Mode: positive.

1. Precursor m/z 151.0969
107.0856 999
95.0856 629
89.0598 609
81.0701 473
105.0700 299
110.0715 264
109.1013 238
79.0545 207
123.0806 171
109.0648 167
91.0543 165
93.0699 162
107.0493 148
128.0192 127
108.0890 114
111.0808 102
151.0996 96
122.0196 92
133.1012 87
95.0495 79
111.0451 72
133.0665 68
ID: Tentative composition C6H15O4+. Much of the strong signal is not assigned to this ion. Elutes at 0.7 min.

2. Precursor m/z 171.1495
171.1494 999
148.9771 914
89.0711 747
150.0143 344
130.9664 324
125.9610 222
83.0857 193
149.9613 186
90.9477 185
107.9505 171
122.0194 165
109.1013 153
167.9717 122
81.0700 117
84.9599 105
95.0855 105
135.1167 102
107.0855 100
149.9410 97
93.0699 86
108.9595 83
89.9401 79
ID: Tentative composition C9H19N2O+. Much of the strong signal is not assigned to this ion. Elutes at 0.8 min.

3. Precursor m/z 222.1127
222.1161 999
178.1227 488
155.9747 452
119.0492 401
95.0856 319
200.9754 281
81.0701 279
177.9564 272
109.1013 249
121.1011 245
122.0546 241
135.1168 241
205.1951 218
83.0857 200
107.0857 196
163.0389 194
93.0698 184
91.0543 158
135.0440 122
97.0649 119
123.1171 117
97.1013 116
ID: Neutral losses: CO2 to 178.1227, C3H9N to 163.0389, C5H7NO3 to 93.0698. By mass alone: 109.1013 C8H13+, 107.0857 C8H11+, 97.1013 C7H13+, 97.0649 C6H9O+, 95.0856 C7H11+, 93.0698 C7H9+, 91.0543 C7H7+, 83.0857 C6H11+, 81.0701 C6H9+. Often a marker: 91.0543 (benzyl or tropylium); isomers are possible. No formula scored well. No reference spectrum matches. Elutes at 1.0 min.

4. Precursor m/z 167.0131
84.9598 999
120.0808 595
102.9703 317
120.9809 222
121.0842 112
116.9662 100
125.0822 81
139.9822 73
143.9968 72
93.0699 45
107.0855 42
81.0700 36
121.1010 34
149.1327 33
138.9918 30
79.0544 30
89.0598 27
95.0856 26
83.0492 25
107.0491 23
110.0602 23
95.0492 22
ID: Likely inorganic or metal-containing ion. This scan alone may not settle the call. Estimated probability 0.78. Elutes at 0.8 min.

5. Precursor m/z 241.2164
81.0701 999 C6H9+
95.0856 960 C7H11+
83.0857 926 C6H11+
97.1012 753 C7H13+
135.1169 745
109.1013 673 C8H13+
205.1953 660 C15H25+ (2 H2O lost)
149.1326 642
121.1012 604
107.0856 475 C8H11+
123.1184 437
97.0649 418 C6H9O+
93.0709 404 C7H9+
85.1013 387 C6H13+
139.1135 326
223.2092 295
111.1170 270 C8H15+
241.2156 245 C15H29O2+ (precursor)
111.0806 241 C7H11O+
163.1505 208
153.1293 188
125.0975 179
ID: Ion C15H29O2+, likely [M+H]+ of C15H28O2; structure open. Estimated probability 0.86. Elutes at 0.8 min.

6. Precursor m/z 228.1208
228.1207 999 C9H19NNaO4+ (precursor)
95.0856 161 C7H11+
83.0856 134 C6H11+
109.1012 120 C8H13+
81.0701 114 C6H9+
97.1012 106 C7H13+
191.1797 90
135.1168 89
121.1014 70
85.1013 69 C6H13+
93.0700 67 C7H9+
163.9403 67
89.0597 66 C4H9O2+
181.9512 61
107.0855 58 C8H11+
103.0753 56 C5H11O2+
97.0648 54 C6H9O+
125.0961 44 C8H13O+
149.1327 41
175.1505 37
128.9521 33
123.1181 32
ID: [M+Na]+ of C9H19NO4; best candidate, uncertain: Dexpanthenol, CC(C)(CO)C(O)C(=O)NCCCO. This ion alone may not settle the call. Estimated probability 0.55. Elutes at 0.9 min.

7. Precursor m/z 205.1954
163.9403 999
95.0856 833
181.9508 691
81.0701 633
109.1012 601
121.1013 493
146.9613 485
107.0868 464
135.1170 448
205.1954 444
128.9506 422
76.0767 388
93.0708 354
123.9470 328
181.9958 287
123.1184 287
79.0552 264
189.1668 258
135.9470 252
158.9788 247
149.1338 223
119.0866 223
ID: The ion is C15H25+. Much of the strong signal is not assigned to this ion. Elutes at 0.8 min.

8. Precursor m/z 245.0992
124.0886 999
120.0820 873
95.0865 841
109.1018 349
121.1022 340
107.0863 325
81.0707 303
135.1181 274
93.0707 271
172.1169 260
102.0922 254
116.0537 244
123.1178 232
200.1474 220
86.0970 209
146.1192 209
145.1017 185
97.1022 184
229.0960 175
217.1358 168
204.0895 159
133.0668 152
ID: By mass alone: 145.1017 C11H13+, 107.0863 C8H11+, 95.0865 C7H11+, 93.0707 C7H9+, 81.0707 C6H9+. No formula scored well. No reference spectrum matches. Elutes at 0.7 min.

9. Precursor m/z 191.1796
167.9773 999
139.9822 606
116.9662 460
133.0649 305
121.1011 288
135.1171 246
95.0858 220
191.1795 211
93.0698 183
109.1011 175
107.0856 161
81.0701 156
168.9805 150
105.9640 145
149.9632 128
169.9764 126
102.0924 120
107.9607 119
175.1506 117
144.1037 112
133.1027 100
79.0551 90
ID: The ion is C14H23+. This ion alone may not settle the call. Much of the strong signal is not assigned to this ion. Elutes at 0.8 min.

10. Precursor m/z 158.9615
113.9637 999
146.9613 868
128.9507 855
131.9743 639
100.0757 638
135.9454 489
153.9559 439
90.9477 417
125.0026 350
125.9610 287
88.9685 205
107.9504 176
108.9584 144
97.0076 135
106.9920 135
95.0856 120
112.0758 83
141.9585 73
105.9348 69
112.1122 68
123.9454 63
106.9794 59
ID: Likely inorganic or metal-containing ion. Estimated probability 0.80. Elutes at 0.9 min.

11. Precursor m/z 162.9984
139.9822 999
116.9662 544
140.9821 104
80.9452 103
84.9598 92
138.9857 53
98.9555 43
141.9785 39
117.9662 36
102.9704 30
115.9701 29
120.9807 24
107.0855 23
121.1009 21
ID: Likely inorganic or metal-containing ion. Estimated probability 0.80. Elutes at 0.8 min.

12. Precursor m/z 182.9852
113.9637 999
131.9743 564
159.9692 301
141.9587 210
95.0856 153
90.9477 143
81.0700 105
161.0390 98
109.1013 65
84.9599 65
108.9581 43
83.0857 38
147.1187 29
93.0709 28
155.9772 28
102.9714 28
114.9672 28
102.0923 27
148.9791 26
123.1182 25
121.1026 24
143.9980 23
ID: Likely inorganic or metal-containing ion. Estimated probability 0.80. Elutes at 0.8 min.

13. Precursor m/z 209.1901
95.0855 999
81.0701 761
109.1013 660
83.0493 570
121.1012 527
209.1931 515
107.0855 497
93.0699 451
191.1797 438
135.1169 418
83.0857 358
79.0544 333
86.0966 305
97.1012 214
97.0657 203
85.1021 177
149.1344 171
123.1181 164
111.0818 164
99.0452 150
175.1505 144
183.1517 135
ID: Neutral losses: H2O to 191.1797. By mass alone: 109.1013 C8H13+, 107.0855 C8H11+, 97.1012 C7H13+, 97.0657 C6H9O+, 95.0855 C7H11+, 93.0699 C7H9+, 83.0857 C6H11+, 83.0493 C5H7O+, 81.0701 C6H9+, 79.0544 C6H7+. No formula scored well. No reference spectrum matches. Elutes at 0.9 min.

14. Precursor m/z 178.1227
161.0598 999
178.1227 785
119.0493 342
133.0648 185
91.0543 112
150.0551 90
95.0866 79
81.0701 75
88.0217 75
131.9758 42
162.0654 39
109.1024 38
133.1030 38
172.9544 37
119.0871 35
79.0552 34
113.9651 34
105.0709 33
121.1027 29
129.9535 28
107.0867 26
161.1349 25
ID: The ion is C11H16NO+. Elutes at 1.0 min.

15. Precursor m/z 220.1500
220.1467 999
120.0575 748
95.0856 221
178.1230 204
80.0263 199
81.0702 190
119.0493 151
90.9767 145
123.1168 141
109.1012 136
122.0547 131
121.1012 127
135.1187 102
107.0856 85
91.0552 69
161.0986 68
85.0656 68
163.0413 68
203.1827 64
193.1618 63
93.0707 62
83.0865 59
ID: By mass alone: 85.0656 C5H9O+. No formula scored well. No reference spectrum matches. Elutes at 1.0 min.

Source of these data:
Organisms in the study include: Homo sapiens, Propionibacterium acnes
Instrument: Q Exactive
Preparation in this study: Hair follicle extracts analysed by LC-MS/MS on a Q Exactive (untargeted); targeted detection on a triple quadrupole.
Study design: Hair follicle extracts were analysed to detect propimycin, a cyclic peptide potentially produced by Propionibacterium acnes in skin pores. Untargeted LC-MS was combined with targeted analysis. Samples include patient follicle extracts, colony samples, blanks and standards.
Material: hair follicle extract
Study: hair follicles propimycin detection
Tags: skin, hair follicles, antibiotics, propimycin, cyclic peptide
